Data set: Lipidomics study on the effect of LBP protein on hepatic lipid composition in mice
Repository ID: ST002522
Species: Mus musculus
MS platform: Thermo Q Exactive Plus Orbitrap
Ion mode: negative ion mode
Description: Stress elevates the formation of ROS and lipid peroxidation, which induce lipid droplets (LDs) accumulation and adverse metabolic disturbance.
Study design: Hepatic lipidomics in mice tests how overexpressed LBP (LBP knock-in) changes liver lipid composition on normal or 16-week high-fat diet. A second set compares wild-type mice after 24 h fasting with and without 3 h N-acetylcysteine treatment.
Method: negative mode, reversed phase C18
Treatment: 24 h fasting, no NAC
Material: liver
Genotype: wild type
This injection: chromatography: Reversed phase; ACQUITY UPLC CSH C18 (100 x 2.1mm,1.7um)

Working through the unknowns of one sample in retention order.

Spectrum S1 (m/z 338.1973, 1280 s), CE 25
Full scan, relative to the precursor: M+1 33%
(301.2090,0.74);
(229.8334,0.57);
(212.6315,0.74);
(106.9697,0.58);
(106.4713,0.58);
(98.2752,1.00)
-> Tentative composition C18H28NO5-. Much of the strong signal is not assigned to this ion.

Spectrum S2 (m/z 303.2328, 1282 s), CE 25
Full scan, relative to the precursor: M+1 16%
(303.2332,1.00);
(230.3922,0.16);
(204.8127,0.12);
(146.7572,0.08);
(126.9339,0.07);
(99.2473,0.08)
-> Tentative composition C20H31O2-. This scan alone may not settle the call.

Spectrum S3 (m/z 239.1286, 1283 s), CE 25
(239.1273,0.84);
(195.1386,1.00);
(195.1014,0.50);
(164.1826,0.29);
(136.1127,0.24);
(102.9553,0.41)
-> Tentative composition C13H19O4-. This scan alone may not settle the call. The spectrum may be mixed.
